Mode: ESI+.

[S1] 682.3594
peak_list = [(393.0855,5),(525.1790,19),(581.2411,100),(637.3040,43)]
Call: Tentative formulas, best first: C35H56NO10S+ (score 0.54, explains 100%); C31H56NO15+ (score 0.33, explains 96%). Assuming C35H56NO10S+: peaks explained: 637.3040 C33H49O10S+, 581.2411 C29H41O10S+, 525.1790 C25H33O10S+. Precursor loses C2H7N to 637.3040. It comes off at 20.4 min.

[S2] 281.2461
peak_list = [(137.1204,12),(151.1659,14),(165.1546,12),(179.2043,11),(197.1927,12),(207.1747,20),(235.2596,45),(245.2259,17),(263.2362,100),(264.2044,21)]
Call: Likely formula C18H32O2 ([M+H]+, ion C18H33O2+). Some main peaks are unassigned, so the spectrum may be mixed. It comes off at 20.5 min.

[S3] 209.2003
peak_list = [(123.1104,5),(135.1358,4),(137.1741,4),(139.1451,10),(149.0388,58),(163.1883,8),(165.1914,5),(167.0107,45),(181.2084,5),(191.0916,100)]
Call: The ion is C13H25N2+. This scan alone may not settle the call. Some main peaks are unassigned, so the spectrum may be mixed. It comes off at 20.5 min.

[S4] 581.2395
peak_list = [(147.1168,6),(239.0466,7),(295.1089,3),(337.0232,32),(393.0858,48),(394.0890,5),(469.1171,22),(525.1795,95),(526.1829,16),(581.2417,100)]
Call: Tentative formulas, best first: C23H42NaO15+ (score 0.39, explains 92%). Precursor loses C4H8 to 525.1795. By mass alone: 147.1168 C11H15+. It comes off at 20.5 min.

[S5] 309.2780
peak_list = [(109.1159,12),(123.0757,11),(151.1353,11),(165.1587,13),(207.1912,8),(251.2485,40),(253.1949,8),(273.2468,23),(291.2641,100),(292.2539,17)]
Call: Ion formula probably C20H37O2+. It comes off at 20.6 min.

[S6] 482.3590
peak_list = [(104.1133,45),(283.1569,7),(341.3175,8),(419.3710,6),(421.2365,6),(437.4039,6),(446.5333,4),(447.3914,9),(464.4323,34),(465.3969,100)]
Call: The ion is C24H53NO6P+. This scan alone may not settle the call. Some main peaks are unassigned, so the spectrum may be mixed. It comes off at 20.7 min.

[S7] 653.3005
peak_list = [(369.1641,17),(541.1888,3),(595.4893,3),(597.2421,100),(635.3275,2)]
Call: Tentative formulas, best first: C33H46N2NaO10+ (score 0.10, explains 72%). It comes off at 20.7 min.

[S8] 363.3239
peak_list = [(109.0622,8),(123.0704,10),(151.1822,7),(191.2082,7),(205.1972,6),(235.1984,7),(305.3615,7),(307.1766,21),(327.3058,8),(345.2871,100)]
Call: Ion formula probably C24H43O2+. This scan alone may not settle the call. Some main peaks are unassigned, so the spectrum may be mixed. It comes off at 20.8 min.

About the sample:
Sample origin: Homo sapiens
MS platform: LTQ Orbitrap Velos
Time: 36 h
Treatment: mock infection
Extract: MPLEx chloroform phase (lipids)
Material: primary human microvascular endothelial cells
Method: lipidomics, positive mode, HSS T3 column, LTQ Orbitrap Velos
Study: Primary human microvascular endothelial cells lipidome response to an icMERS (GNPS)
